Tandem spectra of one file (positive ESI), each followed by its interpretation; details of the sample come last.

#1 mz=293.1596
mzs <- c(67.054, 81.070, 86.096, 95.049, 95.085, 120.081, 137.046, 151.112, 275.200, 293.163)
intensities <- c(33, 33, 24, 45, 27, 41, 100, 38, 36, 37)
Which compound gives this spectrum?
By mass alone: 137.046 C5H5N4O+, 120.081 C8H10N+, 95.085 C7H11+, 86.096 C5H12N+, 81.070 C6H9+, 67.054 C5H7+. Formula: undetermined. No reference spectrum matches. RT 2.7 min.

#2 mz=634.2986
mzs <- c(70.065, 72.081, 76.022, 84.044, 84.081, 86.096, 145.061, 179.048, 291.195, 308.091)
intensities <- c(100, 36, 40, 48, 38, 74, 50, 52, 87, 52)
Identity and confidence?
By mass alone: 145.061 C5H9N2O3+, 86.096 C5H12N+, 84.081 C5H10N+, 84.044 C4H6NO+, 72.081 C4H10N+, 70.065 C4H8N+. Formula: undetermined. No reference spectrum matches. RT 2.7 min.

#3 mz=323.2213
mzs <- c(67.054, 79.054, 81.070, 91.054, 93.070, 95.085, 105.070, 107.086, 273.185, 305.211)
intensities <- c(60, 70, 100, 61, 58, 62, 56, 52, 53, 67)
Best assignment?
Losses from the precursor: H2O to 305.211. By mass alone: 107.086 C8H11+, 105.070 C8H9+, 95.085 C7H11+, 93.070 C7H9+, 91.054 C7H7+, 81.070 C6H9+, 79.054 C6H7+, 67.054 C5H7+. Formula: undetermined. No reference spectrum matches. RT 2.8 min.

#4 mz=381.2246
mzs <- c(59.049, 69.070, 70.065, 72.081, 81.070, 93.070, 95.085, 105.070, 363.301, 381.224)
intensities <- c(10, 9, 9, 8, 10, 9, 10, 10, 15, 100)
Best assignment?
By mass alone: 105.070 C8H9+, 95.085 C7H11+, 93.070 C7H9+, 81.070 C6H9+, 72.081 C4H10N+, 70.065 C4H8N+, 69.070 C5H9+, 59.049 C3H7O+. Formula: undetermined. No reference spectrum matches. RT 2.9 min.

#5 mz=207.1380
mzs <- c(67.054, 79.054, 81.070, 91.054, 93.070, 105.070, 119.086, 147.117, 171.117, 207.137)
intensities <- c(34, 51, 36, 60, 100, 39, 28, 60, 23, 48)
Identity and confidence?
Losses from the precursor: 2 H2O to 171.117, C2H4O2 to 147.117. By mass alone: 147.117 C11H15+, 119.086 C9H11+, 105.070 C8H9+, 93.070 C7H9+, 91.054 C7H7+, 81.070 C6H9+, 79.054 C6H7+, 67.054 C5H7+. Formula: undetermined. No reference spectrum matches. RT 2.9 min.

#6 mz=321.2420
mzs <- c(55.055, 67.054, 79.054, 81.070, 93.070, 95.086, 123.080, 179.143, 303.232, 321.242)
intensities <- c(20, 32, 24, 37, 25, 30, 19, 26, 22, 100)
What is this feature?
Losses from the precursor: H2O to 303.232. By mass alone: 123.080 C8H11O+, 95.086 C7H11+, 93.070 C7H9+, 81.070 C6H9+, 79.054 C6H7+, 67.054 C5H7+, 55.055 C4H7+. Formula: undetermined. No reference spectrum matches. RT 3.2 min.

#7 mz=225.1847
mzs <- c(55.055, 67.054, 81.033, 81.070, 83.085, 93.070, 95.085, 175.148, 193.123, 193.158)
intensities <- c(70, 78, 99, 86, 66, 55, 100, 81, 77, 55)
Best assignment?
Losses from the precursor: CH4O to 193.158. By mass alone: 95.085 C7H11+, 93.070 C7H9+, 83.085 C6H11+, 81.070 C6H9+, 81.033 C5H5O+, 67.054 C5H7+, 55.055 C4H7+. Formula: undetermined. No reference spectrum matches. RT 3.6 min.

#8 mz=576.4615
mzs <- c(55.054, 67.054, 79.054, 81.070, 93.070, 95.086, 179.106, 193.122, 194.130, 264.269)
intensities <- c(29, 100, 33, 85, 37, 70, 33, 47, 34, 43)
assignment <- c("C4H7+", "C5H7+", "C6H7+", "C6H9+", "C7H9+", "C7H11+", "C11H15O2+", "C12H17O2+", "C12H18O2+•", "C18H34N+")
Annotation?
Best ion formula, uncertain: C35H62NO5+. This spectrum alone may not be enough to confirm it. RT 4.1 min.

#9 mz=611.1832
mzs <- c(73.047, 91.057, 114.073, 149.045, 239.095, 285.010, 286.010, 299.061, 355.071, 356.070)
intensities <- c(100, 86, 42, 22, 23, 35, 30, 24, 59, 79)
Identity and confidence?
Likely siloxane background ion. A better scan would help confirm this. RT 5.3 min.

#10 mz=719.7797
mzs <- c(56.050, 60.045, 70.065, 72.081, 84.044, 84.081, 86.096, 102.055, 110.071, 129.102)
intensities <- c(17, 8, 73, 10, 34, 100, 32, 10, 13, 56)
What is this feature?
By mass alone: 129.102 C6H13N2O+, 110.071 C5H8N3+, 102.055 C4H8NO2+, 86.096 C5H12N+, 84.081 C5H10N+, 84.044 C4H6NO+, 72.081 C4H10N+, 70.065 C4H8N+, 60.045 C2H6NO+, 56.050 C3H6N+. Formula: undetermined. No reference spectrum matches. RT 6.2 min.

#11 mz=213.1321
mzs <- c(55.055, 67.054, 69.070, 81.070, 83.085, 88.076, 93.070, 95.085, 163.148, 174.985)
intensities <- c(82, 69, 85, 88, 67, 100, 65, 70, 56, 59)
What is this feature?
By mass alone: 163.148 C12H19+, 95.085 C7H11+, 93.070 C7H9+, 88.076 C4H10NO+, 83.085 C6H11+, 81.070 C6H9+, 69.070 C5H9+, 67.054 C5H7+, 55.055 C4H7+. Formula: undetermined. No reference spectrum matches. RT 7.3 min.

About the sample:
Species: Mus musculus
Mass spectrometer: Q Exactive
Preparation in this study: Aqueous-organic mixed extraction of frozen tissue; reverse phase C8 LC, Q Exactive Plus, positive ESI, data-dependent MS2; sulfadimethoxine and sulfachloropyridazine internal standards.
Sample metadata: method: reverse phase C8, positive ESI, Q Exactive Plus, ddMS2; health: healthy; treatment: uninfected control; material: large intestine tissue; setting: 7.5 cm from anus; time: 89 days post infection
Title: Mice GIMap Large-Intestine Positive
